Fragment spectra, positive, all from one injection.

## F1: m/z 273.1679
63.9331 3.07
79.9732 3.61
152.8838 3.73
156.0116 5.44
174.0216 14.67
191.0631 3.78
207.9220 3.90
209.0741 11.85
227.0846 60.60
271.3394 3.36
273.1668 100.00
The ion is C12H26NaO5+. Another ion of the same compound would help confirm this. Retention time: 22.3 min.

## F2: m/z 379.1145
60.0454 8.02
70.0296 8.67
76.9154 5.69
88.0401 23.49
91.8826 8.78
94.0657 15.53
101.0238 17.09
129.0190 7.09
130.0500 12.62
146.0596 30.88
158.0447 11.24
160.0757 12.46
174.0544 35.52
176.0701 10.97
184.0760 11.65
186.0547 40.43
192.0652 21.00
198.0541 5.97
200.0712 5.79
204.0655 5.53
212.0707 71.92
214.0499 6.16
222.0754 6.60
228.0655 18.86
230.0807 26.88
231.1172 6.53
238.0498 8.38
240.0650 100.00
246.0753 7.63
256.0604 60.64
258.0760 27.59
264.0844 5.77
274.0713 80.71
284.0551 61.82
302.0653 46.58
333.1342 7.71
Ion formula probably C17H19N2O8+. Confidence 0.59. Retention time: 21.6 min.
Annotated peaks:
  60.0454 C2H6NO+
  70.0296 C3H4NO+
  88.0401 C3H6NO2+
  94.0657 C6H8N+
  101.0238 C4H5O3+
  129.0190 C5H5O4+
  130.0500 C5H8NO3+
  146.0596 C9H8NO+
  158.0447 C6H8NO4+
  160.0757 C10H10NO+
  174.0544 C10H8NO2+
  176.0701 C10H10NO2+
  184.0760 C12H10NO+
  186.0547 C11H8NO2+
  192.0652 C10H10NO3+
  200.0712 C12H10NO2+
  204.0655 C11H10NO3+
  212.0707 C13H10NO2+
  214.0499 C12H8NO3+
  222.0754 C11H12NO4+
  228.0655 C13H10NO3+
  230.0807 C13H12NO3+
  238.0498 C14H8NO3+
  240.0650 C14H10NO3+
  256.0604 C14H10NO4+
  258.0760 C14H12NO4+
  274.0713 C14H12NO5+
  284.0551 C15H10NO5+ (C2H9NO3 lost)
  302.0653 C15H12NO6+ (C2H7NO2 lost)

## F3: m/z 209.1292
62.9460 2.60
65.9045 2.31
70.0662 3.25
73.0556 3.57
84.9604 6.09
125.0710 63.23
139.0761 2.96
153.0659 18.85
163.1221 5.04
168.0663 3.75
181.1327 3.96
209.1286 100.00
Ion formula probably C11H17N2O2+. This spectrum alone may not be enough to confirm it. Confidence 0.84. Retention time: 22.1 min.
Annotated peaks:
  125.0710 C6H9N2O+ (C5H8O lost)
  139.0761 C8H11O2+ (C3H6N2 lost)
  153.0659 C7H9N2O2+ (C4H8 lost)
  209.1286 C11H17N2O2+ precursor

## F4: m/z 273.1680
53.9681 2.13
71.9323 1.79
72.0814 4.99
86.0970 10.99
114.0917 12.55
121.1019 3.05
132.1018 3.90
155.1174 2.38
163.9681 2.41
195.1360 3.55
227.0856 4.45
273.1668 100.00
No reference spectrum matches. No confident formula. Small ions: 114.0917 C6H12NO+, 86.0970 C5H12N+. Commonly read as 86.0970 (leucine or isoleucine immonium), though other structures fit. Retention time: 21.6 min.

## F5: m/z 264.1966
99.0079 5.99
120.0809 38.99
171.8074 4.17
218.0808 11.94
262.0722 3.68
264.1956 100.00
Ion C16H26NO2+, likely [M+H]+ of C16H25NO2; structure open. Confidence 0.83. Retention time: 22.2 min.
Annotated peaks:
  120.0809 C8H10N+
  264.1956 C16H26NO2+ precursor

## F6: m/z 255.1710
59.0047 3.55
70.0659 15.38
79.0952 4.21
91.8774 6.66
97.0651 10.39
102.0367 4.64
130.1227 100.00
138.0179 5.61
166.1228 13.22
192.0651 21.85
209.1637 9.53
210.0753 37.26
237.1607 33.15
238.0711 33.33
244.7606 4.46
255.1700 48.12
Ion C13H23N2O3+, likely [M+H]+ of C13H22N2O3; structure open. Likely class: Carboxylic acids and derivatives. This scan alone may not settle the call. Confidence 0.81. Retention time: 20.5 min.
Annotated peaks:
  70.0659 C4H8N+
  97.0651 C6H9O+
  130.1227 C7H16NO+
  138.0179 C6H4NO3+
  166.1228 C10H16NO+ (C3H7NO2 lost)
  237.1607 C13H21N2O2+ (H2O lost)
  255.1700 C13H23N2O3+ precursor

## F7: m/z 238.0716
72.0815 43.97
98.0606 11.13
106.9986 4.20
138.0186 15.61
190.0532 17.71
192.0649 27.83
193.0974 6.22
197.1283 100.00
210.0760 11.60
The ion is C11H12NO5+. Another ion of the same compound would help confirm this. Some main peaks are unassigned, so the spectrum may be mixed. Retention time: 22.4 min.

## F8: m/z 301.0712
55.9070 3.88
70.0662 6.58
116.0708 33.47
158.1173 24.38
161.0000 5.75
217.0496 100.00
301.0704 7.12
Ion formula probably C16H13O6+. Confidence 0.88. Retention time: 22.0 min.
Annotated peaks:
  217.0496 C12H9O4+ (C4H4O2 lost)
  301.0704 C16H13O6+ precursor

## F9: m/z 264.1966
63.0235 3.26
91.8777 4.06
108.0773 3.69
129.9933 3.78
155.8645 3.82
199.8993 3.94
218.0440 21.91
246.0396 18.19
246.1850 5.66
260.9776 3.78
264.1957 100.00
Ion formula probably C16H26NO2+. Retention time: 20.1 min.

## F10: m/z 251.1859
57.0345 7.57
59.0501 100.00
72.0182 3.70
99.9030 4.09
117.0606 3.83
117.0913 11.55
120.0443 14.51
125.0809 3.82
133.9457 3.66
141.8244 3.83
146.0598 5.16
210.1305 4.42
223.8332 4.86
Ion C12H27O5+, likely [M+H]+ of C12H26O5; structure open. Likely class: Organooxygen compounds. This scan alone may not settle the call. Confidence 0.93. Retention time: 22.6 min.
Candidates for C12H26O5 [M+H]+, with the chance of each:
  Tetrapropylene glycol, CC(O)COC(C)COC(C)COC(C)CO 0.48
  CC(O)COCC(C)OC(C)COCC(C)O 0.06
  1-[2-[2-(2-hydroxypropoxy)propoxy]propoxy]propan-2-ol, CC(O)COCC(C)OCC(C)OCC(C)O 0.05
  3-[3-[3-(3-hydroxypropoxy)propoxy]propoxy]propan-1-ol, OCCCOCCCOCCCOCCCO 0.03
  other 0.38
Annotated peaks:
  57.0345 C3H5O+
  59.0501 C3H7O+
  117.0913 C6H13O2+

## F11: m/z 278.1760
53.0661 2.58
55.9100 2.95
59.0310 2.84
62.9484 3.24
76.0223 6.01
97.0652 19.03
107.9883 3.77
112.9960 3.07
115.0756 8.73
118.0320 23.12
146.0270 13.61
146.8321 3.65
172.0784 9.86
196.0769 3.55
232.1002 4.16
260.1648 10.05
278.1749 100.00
Ion C16H24NO3+, likely [M+H]+ of C16H23NO3; structure open. Retention time: 20.6 min.

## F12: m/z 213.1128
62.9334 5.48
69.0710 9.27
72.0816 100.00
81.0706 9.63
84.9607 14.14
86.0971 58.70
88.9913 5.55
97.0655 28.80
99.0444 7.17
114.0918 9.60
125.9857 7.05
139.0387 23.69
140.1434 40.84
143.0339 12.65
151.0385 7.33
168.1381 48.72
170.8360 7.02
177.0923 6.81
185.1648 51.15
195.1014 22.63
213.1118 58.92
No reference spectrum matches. No confident formula. Losses from the precursor: H2O to 195.1014. Small ions: 143.0339 C6H7O4+, 139.0387 C7H7O3+, 99.0444 C5H7O2+. Retention time: 22.6 min.

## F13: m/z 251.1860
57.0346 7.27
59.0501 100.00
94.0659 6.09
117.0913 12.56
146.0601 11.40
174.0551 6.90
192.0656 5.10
Ion formula probably C12H27O5+. This spectrum alone may not be enough to confirm it. Confidence 0.84. Retention time: 21.7 min.
Candidates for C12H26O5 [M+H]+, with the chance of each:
  Tetrapropylene glycol, CC(O)COC(C)COC(C)COC(C)CO 0.21
  other 0.79
Annotated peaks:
  59.0501 C3H7O+
  117.0913 C6H13O2+

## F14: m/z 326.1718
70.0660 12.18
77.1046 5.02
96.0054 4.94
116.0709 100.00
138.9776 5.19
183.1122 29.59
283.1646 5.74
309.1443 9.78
Ion C15H24N3O5+, likely [M+H]+ of C15H23N3O5; structure open. Confidence 0.79. Retention time: 22.4 min.
Annotated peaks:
  70.0660 C4H8N+
  116.0709 C5H10NO2+
  183.1122 C9H15N2O2+
  309.1443 C15H21N2O5+ (NH3 lost)

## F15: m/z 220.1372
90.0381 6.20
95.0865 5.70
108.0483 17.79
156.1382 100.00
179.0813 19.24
Ion C10H22NO2S+, likely [M+H]+ of C10H21NO2S; structure open. This scan alone may not settle the call. Confidence 0.90. Retention time: 21.9 min.
Annotated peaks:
  90.0381 C3H8NS+
  95.0865 C7H11+
  108.0483 C3H10NOS+
  156.1382 C9H18NO+ (CH4OS lost)

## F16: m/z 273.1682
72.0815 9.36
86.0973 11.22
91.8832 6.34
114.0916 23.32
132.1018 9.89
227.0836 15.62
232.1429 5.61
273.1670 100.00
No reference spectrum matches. No confident formula. Small ions: 114.0916 C6H12NO+. Retention time: 20.8 min.

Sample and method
Organism: Streptomyces coelicolor
Mass spectrometer: Diones UltiMate 3000
Study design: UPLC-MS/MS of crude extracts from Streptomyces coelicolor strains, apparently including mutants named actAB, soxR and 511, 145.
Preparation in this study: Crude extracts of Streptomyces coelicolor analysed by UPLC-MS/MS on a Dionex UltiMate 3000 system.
Project: Streptomyces data August 2019
Tags: Streptomyces
